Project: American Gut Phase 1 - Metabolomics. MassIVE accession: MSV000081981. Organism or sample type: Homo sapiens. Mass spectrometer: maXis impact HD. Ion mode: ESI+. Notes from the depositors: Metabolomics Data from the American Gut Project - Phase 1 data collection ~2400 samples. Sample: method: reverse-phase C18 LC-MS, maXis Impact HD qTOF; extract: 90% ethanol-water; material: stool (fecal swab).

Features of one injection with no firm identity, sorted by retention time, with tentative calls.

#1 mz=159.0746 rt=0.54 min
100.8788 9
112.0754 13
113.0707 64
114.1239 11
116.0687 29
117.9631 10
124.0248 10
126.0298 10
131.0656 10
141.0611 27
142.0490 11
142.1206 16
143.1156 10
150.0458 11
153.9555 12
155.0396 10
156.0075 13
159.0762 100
Neutral losses: NH3 to 142.0490, HNCO to 116.0687. Low-mass fragments fit 142.0490 C6H8NO3+, 113.0707 C5H9N2O+, 112.0754 C6H10NO+.

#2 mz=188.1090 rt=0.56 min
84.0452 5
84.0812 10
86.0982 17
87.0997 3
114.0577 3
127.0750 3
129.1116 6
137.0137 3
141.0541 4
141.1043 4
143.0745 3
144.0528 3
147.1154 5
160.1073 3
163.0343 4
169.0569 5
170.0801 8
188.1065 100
Low-mass fragments fit 84.0812 C5H10N+.

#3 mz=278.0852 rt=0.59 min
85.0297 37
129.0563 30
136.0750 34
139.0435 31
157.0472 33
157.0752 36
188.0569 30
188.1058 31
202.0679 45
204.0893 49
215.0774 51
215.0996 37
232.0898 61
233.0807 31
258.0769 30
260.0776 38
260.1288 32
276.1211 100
Unknown.

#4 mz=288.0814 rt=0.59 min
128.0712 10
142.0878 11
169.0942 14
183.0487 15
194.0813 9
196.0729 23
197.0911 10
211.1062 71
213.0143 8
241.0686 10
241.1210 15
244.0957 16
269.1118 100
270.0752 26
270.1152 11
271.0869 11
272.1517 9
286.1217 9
No annotation.

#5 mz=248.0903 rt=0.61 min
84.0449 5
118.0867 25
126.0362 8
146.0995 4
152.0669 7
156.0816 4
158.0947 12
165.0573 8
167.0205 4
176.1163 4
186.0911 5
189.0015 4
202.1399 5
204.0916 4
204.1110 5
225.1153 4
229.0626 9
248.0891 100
Low-mass fragments fit 118.0867 C5H12NO2+, 84.0449 C4H6NO+.

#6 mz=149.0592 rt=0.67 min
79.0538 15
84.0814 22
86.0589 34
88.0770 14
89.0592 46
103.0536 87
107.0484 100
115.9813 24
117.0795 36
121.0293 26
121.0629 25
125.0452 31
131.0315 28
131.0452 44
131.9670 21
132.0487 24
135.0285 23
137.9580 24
Neutral losses: C2H2O to 107.0484, CH2O2 to 103.0536. Low-mass fragments fit 103.0536 C8H7+, 79.0538 C6H7+.

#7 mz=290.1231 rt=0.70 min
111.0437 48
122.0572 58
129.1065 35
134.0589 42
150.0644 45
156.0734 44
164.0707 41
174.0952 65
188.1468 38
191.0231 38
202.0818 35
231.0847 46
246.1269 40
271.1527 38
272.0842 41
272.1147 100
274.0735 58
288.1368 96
Low-mass fragments fit 111.0437 C6H7O2+.

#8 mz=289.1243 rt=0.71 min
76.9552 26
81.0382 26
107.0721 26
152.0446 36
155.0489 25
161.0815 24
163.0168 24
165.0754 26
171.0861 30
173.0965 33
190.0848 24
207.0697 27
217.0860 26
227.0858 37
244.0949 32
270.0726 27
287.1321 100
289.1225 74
Low-mass fragments fit 152.0446 C6H6N3O2+.

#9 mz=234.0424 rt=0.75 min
86.0965 4 C5H12N+
100.0211 7 C4H6NS+
111.0440 5 C6H7O2+
116.9997 5 C4H5O2S+
132.0627 4
146.0269 20 C5H8NO2S+ (C3H4O3 lost)
156.0689 4
163.0257 4
170.0327 6
170.0754 4
174.0253 5
189.0235 5
192.0328 100 C6H10NO4S+ (C2H2O lost)
193.0318 7
215.0867 6
216.0391 6
230.0561 5
234.0418 9 precursor
Best ion formula, uncertain: C8H12NO5S+. This spectrum alone may not be enough to confirm it. Estimated probability 0.73.
Possible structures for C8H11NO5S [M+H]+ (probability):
- 3-acetyl-2-methyl-1,3-thiazolidine-2,4-dicarboxylic acid, CC(=O)N1C(C(=O)O)CSC1(C)C(=O)O, p=31%
- COC(=O)C1CSC(C(=O)O)N1C(C)=O, p=3%
- something else, p=66%

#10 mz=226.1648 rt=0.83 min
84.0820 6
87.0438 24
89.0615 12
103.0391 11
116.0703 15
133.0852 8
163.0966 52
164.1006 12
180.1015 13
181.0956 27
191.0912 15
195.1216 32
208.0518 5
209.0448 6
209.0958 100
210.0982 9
Best ion formula, uncertain: C9H24NO5+. This spectrum alone may not be enough to confirm it.

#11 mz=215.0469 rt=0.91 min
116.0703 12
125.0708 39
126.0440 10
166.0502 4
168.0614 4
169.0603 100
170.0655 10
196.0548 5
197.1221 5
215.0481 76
Low-mass fragments fit 169.0603 C7H9N2O3+, 125.0708 C6H9N2O+, 116.0703 C5H10NO2+.

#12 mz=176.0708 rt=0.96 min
77.0075 6
81.0335 100 C5H5O+ (C5H5NO lost)
82.0367 14
100.0743 6
114.0278 9
145.0171 7
148.0331 5
149.0545 5
176.0689 25 precursor
Composition C10H10NO2+; not identified further. A better scan would help confirm this. Estimated probability 0.90.

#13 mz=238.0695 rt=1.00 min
121.0451 8
131.0706 5
136.0366 7
143.0050 5
145.0277 5 C9H5O2+ (C2H7NO3 lost)
162.0856 7
164.0718 8
166.0698 5
178.1420 5
180.0725 6
186.0271 5
187.0325 5
191.0802 7
192.0650 88 C10H10NO3+ (CH2O2 lost)
192.0993 7
193.0620 12
220.0555 6
238.0701 100 precursor
Best ion formula, uncertain: C11H12NO5+. A better scan would help confirm this. Estimated probability 0.88.

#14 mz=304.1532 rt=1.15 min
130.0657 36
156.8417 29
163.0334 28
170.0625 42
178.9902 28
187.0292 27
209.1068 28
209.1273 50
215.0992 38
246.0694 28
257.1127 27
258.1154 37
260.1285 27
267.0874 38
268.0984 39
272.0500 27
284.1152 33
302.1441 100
Unknown.

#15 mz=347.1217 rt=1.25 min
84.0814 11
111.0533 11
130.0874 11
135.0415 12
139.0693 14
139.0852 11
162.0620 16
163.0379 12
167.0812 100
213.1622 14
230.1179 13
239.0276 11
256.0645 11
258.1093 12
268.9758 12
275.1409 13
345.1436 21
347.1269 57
Low-mass fragments fit 167.0812 C8H11N2O2+.

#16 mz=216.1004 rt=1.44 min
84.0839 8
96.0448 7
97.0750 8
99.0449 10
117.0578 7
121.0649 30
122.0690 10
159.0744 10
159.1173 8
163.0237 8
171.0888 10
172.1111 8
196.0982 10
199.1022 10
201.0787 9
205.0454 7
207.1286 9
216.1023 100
Neutral losses: CO2 to 172.1111. Low-mass fragments fit 172.1111 C12H14N+, 121.0649 C8H9O+, 96.0448 C5H6NO+.

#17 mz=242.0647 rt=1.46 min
88.0388 13 C3H6NO2+
93.0915 8
98.0943 13
100.1117 14
116.0686 9
129.0557 11
130.0857 8
137.0231 100 C7H5O3+
138.0250 9
139.0781 8
140.1402 11
150.0877 7
178.0478 7
179.1214 8
191.0539 9
196.0973 19
210.0727 8
213.1077 8
Best ion formula, uncertain: C10H12NO6+. A better scan would help confirm this. Estimated probability 0.84.
Possible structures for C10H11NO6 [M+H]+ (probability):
- N-(2,3-Dihydroxybenzoyl)-serine, O=C(NC(CO)C(=O)O)c1cccc(O)c1O, p=34%
- something else, p=66%

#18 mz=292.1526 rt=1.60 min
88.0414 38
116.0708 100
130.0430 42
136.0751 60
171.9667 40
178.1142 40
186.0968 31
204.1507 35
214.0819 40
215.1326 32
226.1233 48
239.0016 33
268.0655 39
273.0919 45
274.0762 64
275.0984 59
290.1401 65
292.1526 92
Low-mass fragments fit 116.0708 C5H10NO2+.

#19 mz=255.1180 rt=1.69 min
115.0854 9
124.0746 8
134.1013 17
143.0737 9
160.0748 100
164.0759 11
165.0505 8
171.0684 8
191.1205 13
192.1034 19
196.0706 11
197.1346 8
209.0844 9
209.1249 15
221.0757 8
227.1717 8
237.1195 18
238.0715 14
Unknown.

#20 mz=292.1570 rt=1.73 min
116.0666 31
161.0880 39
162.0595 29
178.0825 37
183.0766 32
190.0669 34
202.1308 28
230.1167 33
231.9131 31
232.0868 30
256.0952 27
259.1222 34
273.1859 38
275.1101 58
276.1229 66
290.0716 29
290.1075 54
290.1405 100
Unassigned.

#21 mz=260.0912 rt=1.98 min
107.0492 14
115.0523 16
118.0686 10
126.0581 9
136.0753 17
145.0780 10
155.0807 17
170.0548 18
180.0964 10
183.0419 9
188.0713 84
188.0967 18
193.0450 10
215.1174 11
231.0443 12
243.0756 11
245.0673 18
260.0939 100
Low-mass fragments fit 136.0753 C8H10NO+, 107.0492 C7H7O+.

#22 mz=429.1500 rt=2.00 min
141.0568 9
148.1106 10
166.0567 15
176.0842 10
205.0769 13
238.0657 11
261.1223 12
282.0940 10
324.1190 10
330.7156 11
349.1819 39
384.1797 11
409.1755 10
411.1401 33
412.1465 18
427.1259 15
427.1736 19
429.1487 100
Neutral losses: H2O to 411.1401.

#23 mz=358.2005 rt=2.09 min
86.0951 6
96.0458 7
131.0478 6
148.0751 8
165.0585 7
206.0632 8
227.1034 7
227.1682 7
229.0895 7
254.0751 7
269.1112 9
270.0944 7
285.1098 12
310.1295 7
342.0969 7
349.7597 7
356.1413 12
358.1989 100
Best ion formula, uncertain: C21H28NO4+. A better scan would help confirm this.

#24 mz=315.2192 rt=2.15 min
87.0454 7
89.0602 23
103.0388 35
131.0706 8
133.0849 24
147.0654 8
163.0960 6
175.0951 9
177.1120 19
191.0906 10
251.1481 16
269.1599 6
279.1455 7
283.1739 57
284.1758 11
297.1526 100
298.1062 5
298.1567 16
Low-mass fragments fit 103.0388 C4H7O3+, 89.0602 C4H9O2+.

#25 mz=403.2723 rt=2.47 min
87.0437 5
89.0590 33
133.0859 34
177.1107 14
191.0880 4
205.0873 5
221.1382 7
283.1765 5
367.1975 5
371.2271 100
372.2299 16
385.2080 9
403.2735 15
Low-mass fragments fit 133.0859 C6H13O3+, 89.0590 C4H9O2+.
